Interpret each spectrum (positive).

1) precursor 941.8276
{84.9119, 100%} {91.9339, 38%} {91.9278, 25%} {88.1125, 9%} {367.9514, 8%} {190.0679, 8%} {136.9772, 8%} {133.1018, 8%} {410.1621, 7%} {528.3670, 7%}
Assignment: Ion formula probably C59H109N2O6+. This ion alone may not settle the call. Some main peaks are unassigned, so the spectrum may be mixed. Eluted at 16.6 min.

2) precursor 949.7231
{949.7291, 100%} [C61H98NaO6+ (precursor)] {88.1128, 45%} {81.0707, 33%} [C6H9+] {95.0862, 26%} [C7H11+] {67.0551, 25%} [C5H7+] {91.0549, 24%} [C7H7+] {74.0974, 20%} {79.0550, 19%} [C6H7+] {93.0706, 17%} [C7H9+] {105.0705, 13%} [C8H9+]
Assignment: Ion formula probably C61H98NaO6+. Estimated probability 0.74. Eluted at 15.9 min.

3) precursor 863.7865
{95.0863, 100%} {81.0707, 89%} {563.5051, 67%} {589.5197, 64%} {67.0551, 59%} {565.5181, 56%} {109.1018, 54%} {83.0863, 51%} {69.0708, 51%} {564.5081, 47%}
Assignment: Ion formula probably C54H104NO6+. Eluted at 16.6 min.

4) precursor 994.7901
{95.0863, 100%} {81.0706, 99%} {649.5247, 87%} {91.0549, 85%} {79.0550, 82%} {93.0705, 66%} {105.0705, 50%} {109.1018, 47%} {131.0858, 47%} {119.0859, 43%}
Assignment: By mass alone: 109.1018 C8H13+, 105.0705 C8H9+, 95.0863 C7H11+, 93.0705 C7H9+, 91.0549 C7H7+, 81.0706 C6H9+, 79.0550 C6H7+. Possible markers: 91.0549 (benzyl or tropylium). No confident formula. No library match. Eluted at 15.7 min.

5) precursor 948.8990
{95.0862, 100%} [C7H11+] {677.6454, 75%} [C44H85O4+] {675.6278, 69%} [C44H83O4+] {649.6147, 63%} [C42H81O4+] {81.0706, 63%} [C6H9+] {88.1128, 59%} {71.0863, 55%} [C5H11+] {97.1020, 47%} [C7H13+] {109.1018, 46%} [C8H13+] {85.1020, 46%} [C6H13+]
Assignment: Ion formula probably C60H118NO6+. Estimated probability 0.87. Eluted at 17.7 min.

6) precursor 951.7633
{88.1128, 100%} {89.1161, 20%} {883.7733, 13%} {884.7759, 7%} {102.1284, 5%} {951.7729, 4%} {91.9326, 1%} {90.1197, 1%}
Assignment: By mass alone: 102.1284 C6H16N+, 88.1128 C5H14N+. No confident formula. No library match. Eluted at 17.1 min.

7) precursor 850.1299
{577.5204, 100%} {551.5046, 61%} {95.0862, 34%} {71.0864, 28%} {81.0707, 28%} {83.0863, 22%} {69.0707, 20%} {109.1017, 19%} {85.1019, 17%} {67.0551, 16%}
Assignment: By mass alone: 109.1017 C8H13+, 95.0862 C7H11+, 85.1019 C6H13+, 83.0863 C6H11+, 81.0707 C6H9+, 71.0864 C5H11+, 69.0707 C5H9+, 67.0551 C5H7+. No confident formula. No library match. Eluted at 16.8 min.

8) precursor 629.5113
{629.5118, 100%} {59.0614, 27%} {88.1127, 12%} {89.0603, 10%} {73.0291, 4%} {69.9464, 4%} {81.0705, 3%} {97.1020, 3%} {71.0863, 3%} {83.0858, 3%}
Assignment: Ion formula C38H70NaO5+; adduct and structure open. This ion alone may not settle the call. Eluted at 13.7 min.

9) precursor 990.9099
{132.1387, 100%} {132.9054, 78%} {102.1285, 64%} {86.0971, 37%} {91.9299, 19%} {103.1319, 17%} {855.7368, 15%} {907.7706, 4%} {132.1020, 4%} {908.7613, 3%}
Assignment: By mass alone: 132.1387 C7H18NO+, 102.1285 C6H16N+, 86.0971 C5H12N+. Possible markers: 86.0971 (leucine or isoleucine immonium). No confident formula. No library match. Eluted at 16.8 min.

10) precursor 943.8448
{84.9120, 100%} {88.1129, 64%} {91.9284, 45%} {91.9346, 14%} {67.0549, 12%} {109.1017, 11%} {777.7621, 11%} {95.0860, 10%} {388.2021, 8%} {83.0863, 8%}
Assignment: By mass alone: 109.1017 C8H13+, 95.0860 C7H11+, 88.1129 C5H14N+, 83.0863 C6H11+, 67.0549 C5H7+. No confident formula. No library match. Eluted at 16.9 min.

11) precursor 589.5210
{589.5199, 100%} [C38H69O4+ (precursor)] {95.0863, 41%} [C7H11+] {81.0707, 34%} [C6H9+] {67.0551, 24%} [C5H7+] {69.0705, 21%} [C5H9+] {59.0612, 20%} {83.0862, 19%} [C6H11+] {109.1016, 19%} [C8H13+] {97.1017, 18%} [C7H13+] {71.0863, 8%} [C5H11+]
Assignment: C38H69O4+; most likely C38H70O5 as [M+H-H2O]+. No structure assigned. Estimated probability 0.85. Eluted at 16.7 min.

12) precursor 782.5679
{184.0739, 100%} [C5H15NO4P+] {647.5595, 22%} {86.0973, 21%} [C5H12N+] {59.0613, 16%} {125.0003, 13%} [C2H6O4P+] {782.5690, 12%} [C44H81NO8P+ (precursor)] {147.0809, 10%} [C10H11O+] {95.0863, 5%} [C7H11+] {367.3349, 5%} {60.0817, 5%} [C3H10N+]
Assignment: Ion formula probably C44H81NO8P+. Estimated probability 0.67. Eluted at 14.9 min.

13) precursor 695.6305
{695.6310, 100%} [C42H83N2O5+ (precursor)] {59.0613, 62%} [C2H7N2+] {162.1130, 19%} [C7H16NO3+] {144.1018, 16%} [C7H14NO2+] {590.5497, 12%} [C38H72NO3+ (C4H11NO2 lost)] {88.1127, 11%} [C5H14N+] {81.0703, 10%} [C6H9+] {95.0862, 10%} [C7H11+] {306.3149, 10%} [C21H40N+] {228.2331, 9%} [C14H30NO+]
Assignment: Ion formula probably C42H83N2O5+. Estimated probability 0.78. Eluted at 13.3 min.

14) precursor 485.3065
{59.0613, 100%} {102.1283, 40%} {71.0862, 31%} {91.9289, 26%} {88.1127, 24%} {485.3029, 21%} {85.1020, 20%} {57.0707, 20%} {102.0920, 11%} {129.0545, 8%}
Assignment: By mass alone: 102.1283 C6H16N+, 88.1127 C5H14N+, 85.1020 C6H13+, 71.0862 C5H11+, 59.0613 C2H7N2+, 57.0707 C4H9+. No confident formula. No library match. Eluted at 18.5 min.

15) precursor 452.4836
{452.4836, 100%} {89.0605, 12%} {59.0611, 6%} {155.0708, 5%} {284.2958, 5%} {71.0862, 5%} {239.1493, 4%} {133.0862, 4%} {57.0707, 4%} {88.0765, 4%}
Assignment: Ion formula probably C30H62NO+. Eluted at 13.4 min.

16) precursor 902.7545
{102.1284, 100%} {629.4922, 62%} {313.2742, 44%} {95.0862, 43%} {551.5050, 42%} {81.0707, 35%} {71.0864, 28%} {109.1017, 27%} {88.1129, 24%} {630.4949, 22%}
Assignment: By mass alone: 109.1017 C8H13+, 102.1284 C6H16N+, 95.0862 C7H11+, 88.1129 C5H14N+, 81.0707 C6H9+, 71.0864 C5H11+. No confident formula. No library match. Eluted at 15.5 min.

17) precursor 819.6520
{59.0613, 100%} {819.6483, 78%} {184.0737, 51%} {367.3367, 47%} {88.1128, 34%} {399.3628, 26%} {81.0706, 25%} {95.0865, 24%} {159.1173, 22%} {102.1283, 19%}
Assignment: By mass alone: 102.1283 C6H16N+, 95.0865 C7H11+, 88.1128 C5H14N+, 81.0706 C6H9+, 59.0613 C2H7N2+. No confident formula. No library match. Eluted at 15.2 min.

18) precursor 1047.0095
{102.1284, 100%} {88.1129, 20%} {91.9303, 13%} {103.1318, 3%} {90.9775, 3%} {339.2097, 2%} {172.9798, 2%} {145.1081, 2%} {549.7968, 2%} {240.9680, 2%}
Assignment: By mass alone: 102.1284 C6H16N+, 88.1129 C5H14N+. No confident formula. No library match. Eluted at 17.9 min.

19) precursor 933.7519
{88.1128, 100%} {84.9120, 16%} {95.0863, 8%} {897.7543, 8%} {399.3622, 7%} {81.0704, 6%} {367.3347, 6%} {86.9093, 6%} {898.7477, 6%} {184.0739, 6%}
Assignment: By mass alone: 95.0863 C7H11+, 88.1128 C5H14N+, 81.0704 C6H9+. No confident formula. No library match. Eluted at 15.4 min.

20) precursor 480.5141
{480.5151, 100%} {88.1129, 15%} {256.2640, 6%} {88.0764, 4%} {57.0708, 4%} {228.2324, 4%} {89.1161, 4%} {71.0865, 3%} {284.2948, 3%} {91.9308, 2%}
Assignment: Ranked ion formulas (unconfirmed): C32H66NO+ 0.78. The first would be C32H65NO as [M+H]+. If C32H66NO+: fragment formulas: 284.2948 C18H38NO+, 256.2640 C16H34NO+, 228.2324 C14H30NO+, 88.1129 C5H14N+, 88.0764 C4H10NO+, 71.0865 C5H11+, 57.0708 C4H9+. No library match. Eluted at 13.9 min.

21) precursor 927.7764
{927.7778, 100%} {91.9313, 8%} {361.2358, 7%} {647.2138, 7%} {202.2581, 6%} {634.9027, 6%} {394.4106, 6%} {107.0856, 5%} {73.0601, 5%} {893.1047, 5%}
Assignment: Ion formula C57H108KO6+; adduct and structure open. This ion alone may not settle the call. Eluted at 17.4 min.

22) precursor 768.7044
{95.0862, 100%} [C7H11+] {495.4424, 76%} [C31H59O4+] {81.0707, 74%} [C6H9+] {109.1018, 62%} [C8H13+] {523.4734, 62%} [C33H63O4+] {509.4577, 57%} [C32H61O4+] {399.3627, 56%} [C28H47O+] {367.3362, 56%} [C27H43+] {71.0864, 50%} [C5H11+] {636.7027, 48%} [C43H90NO+ (C4H4O5 lost)]
Assignment: Ion formula probably C47H94NO6+. Estimated probability 0.79. Eluted at 16.0 min.

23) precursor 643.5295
{339.2899, 100%} [C21H39O3+] {643.5299, 97%} [C41H71O5+ (precursor)] {287.2374, 83%} [C20H31O+] {81.0707, 54%} [C6H9+] {95.0862, 49%} [C7H11+] {67.0551, 45%} [C5H7+] {309.2796, 43%} [C20H37O2+] {119.0862, 37%} [C9H11+] {69.0708, 35%} [C5H9+] {269.2271, 35%} [C20H29+]
Assignment: Ion formula probably C41H71O5+. Eluted at 13.4 min.

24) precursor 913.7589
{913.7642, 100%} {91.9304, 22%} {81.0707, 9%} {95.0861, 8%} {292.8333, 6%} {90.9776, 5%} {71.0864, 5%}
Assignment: Ion formula C56H106KO6+; adduct and structure open. This ion alone may not settle the call. Eluted at 17.2 min.

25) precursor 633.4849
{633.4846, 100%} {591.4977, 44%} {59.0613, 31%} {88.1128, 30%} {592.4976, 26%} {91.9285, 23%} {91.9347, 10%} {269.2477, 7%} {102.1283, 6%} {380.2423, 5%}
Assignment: Ion formula probably C37H70KO5+. This ion alone may not settle the call. Eluted at 14.0 min.

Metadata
Organism or sample type: Homo sapiens
Mass spectrometer: Q-Exactive
Preparation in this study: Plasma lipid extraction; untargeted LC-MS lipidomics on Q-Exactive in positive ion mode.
Material: plasma
Clinical group: normal control
Method: positive mode LC-MS, Q-Exactive
Project: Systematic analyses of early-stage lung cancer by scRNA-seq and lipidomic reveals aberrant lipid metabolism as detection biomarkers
